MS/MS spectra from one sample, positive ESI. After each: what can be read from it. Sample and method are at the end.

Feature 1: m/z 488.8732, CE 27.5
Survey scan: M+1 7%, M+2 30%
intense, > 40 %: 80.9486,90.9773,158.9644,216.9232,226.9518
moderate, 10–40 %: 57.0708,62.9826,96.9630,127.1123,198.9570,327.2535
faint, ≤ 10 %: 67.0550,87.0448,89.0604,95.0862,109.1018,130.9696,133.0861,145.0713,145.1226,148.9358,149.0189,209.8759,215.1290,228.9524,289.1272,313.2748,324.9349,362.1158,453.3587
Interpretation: Likely inorganic or metal-containing ion. Confidence 0.80. Elutes at 32.6 min.

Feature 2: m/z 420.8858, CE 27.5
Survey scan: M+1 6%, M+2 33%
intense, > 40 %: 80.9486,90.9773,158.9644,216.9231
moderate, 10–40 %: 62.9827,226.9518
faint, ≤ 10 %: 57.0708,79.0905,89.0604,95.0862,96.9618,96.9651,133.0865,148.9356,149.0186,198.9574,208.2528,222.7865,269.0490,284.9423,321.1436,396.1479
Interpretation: Likely inorganic or metal-containing ion. Confidence 0.80. Elutes at 32.7 min.

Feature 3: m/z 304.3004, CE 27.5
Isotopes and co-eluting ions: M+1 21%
intense, > 40 %: 304.3004 [C21H38N+ (precursor)]
moderate, 10–40 %: 91.0549 [C7H7+],182.1180,212.2377 [C14H30N+ (loss of C7H8)]
faint, ≤ 10 %: 58.0660 [C3H8N+],82.0658 [C5H8N+],86.0971,96.9640,105.0338,150.0920,238.0573,286.1297
Interpretation: [M]+ of C21H38N: Benzododecinium, CCCCCCCCCCCC[N+](C)(C)Cc1ccccc1, or an isomer much like it. Confidence 0.98. Elutes at 32.7 min.
Structure candidates for C21H38N [M]+, most likely first: Benzododecinium, CCCCCCCCCCCC[N+](C)(C)Cc1ccccc1, p=98%; other, p=2%

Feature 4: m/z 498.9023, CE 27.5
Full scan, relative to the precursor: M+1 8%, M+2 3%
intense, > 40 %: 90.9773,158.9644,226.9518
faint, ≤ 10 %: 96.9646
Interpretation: Likely salt cluster ion: C7H3O10F6Na6+. Confidence 0.96. Elutes at 32.8 min.

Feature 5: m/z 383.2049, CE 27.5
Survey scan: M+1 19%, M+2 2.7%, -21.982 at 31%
intense, > 40 %: 383.2046 [C18H32NaO7+ (precursor)]
moderate, 10–40 %: 96.9645,327.1417 [C14H24NaO7+ (loss of C4H8)]
faint, ≤ 10 %: 73.9276,81.0704 [C6H9+],90.9773,95.0861 [C7H11+],123.1171 [C9H15+],151.8603,168.9236,174.1010,225.0746 [C9H14NaO5+ (loss of C9H18O2)],247.1146,267.1207 [C12H20NaO5+ (loss of C6H12O2)],273.8228,281.1365 [C13H22NaO5+ (loss of C5H10O2)]
Interpretation: [M+Na]+ of C18H32O7, probably Tributyl citrate, CCCCOC(=O)CC(O)(CC(=O)OCCCC)C(=O)OCCCC. Class: Carboxylic acids and derivatives. Confidence 0.85. Elutes at 32.8 min.
Structure candidates for C18H32O7 [M+Na]+, most likely first: Tributyl citrate, CCCCOC(=O)CC(O)(CC(=O)OCCCC)C(=O)OCCCC, p=85%; tris(2-methylpropyl) 2-hydroxypropane-1,2,3-tricarboxylate, CC(C)COC(=O)CC(O)(CC(=O)OCC(C)C)C(=O)OCC(C)C, p=6%; other, p=9%

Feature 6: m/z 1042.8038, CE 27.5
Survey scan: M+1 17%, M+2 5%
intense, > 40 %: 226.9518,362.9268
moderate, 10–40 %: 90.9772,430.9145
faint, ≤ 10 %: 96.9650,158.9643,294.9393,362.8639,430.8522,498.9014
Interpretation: Likely salt cluster ion: C15H11O26F6Na14+. Confidence 0.90. Elutes at 32.8 min.

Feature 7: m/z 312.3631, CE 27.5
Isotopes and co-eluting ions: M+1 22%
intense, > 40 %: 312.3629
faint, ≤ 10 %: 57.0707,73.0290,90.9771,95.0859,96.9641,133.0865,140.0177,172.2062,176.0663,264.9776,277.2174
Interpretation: Best ion formula, uncertain: C21H46N+. Elutes at 32.8 min.

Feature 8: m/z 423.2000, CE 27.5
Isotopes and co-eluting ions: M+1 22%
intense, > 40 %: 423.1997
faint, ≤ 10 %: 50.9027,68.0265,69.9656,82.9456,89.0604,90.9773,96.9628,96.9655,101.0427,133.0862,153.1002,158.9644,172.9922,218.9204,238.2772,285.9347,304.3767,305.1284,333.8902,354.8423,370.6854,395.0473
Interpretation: Composition C20H32NaO8+; not identified further. Another ion of the same compound would help confirm this. Elutes at 32.8 min.

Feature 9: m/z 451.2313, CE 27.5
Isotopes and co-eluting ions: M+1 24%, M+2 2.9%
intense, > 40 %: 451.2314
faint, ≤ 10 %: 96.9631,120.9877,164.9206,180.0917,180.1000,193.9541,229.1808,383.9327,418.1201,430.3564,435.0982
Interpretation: Best ion formula, uncertain: C22H36NaO8+. Another ion of the same compound would help confirm this. Elutes at 32.8 min.

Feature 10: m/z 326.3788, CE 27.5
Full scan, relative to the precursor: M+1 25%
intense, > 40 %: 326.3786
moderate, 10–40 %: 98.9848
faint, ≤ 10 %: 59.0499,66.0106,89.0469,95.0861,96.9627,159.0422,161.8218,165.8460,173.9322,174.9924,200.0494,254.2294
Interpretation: Best ion formula, uncertain: C22H48N+. This scan alone may not settle the call. Elutes at 32.8 min.

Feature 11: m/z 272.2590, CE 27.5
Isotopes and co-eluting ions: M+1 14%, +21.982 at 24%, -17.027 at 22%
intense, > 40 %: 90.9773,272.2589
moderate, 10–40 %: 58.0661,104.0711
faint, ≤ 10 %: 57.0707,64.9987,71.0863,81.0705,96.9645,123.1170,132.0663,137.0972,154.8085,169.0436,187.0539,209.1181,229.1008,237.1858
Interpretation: Likely formula C16H33NO2 ([M+H]+, ion C16H34NO2+). Elutes at 32.8 min.

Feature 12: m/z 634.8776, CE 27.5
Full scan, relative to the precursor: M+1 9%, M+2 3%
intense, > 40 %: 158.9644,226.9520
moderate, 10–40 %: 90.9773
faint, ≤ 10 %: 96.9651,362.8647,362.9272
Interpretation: Likely inorganic or metal-containing ion. Confidence 0.80. Elutes at 32.8 min.

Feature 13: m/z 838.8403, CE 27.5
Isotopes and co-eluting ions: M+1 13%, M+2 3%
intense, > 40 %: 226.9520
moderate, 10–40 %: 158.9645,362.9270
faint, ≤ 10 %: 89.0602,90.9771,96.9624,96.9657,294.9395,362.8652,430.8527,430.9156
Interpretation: Likely salt cluster ion: C12O12F18Na7+. This scan alone may not settle the call. Confidence 0.80. Elutes at 32.8 min.

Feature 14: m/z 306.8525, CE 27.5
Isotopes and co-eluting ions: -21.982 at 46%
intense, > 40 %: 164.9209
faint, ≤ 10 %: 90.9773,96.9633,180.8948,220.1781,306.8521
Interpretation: Likely inorganic or metal-containing ion. Confidence 0.80. Elutes at 32.8 min.

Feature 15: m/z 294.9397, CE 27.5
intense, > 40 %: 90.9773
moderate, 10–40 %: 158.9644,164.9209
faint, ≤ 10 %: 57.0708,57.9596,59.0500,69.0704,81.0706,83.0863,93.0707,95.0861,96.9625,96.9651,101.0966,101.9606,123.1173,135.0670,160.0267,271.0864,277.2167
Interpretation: Likely inorganic or metal-containing ion. Confidence 0.80. The spectrum may be mixed. Elutes at 32.8 min.

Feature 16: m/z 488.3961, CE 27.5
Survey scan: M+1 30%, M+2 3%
intense, > 40 %: 57.0708 [C4H9+],127.1123 [C8H15O+],327.2535 [C19H35O4+ (loss of C8H19NO2)],352.8452
moderate, 10–40 %: 90.9774,95.0861 [C7H11+],96.9629,109.1016 [C8H13+],145.1225 [C8H17O2+],158.9643,164.9207,216.9236,313.2745 [C19H37O3+ (loss of C8H17NO3)]
faint, ≤ 10 %: 80.9486,96.9657,105.0810,226.9526,263.2935,275.8626,388.2563
Interpretation: Best ion formula, uncertain: C27H54NO6+. Elutes at 32.8 min.

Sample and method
Organism: Homo sapiens
Instrument: Thermo Q Exactive Orbitrap
Preparation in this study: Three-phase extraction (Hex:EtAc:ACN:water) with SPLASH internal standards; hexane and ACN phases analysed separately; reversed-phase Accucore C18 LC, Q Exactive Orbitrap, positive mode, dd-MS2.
Run details: clinical group: healthy; material: adipose tissue; extract: acetonitrile phase (polar lipids); extraction phase: ACN; sample source: Gluteal WAT
Data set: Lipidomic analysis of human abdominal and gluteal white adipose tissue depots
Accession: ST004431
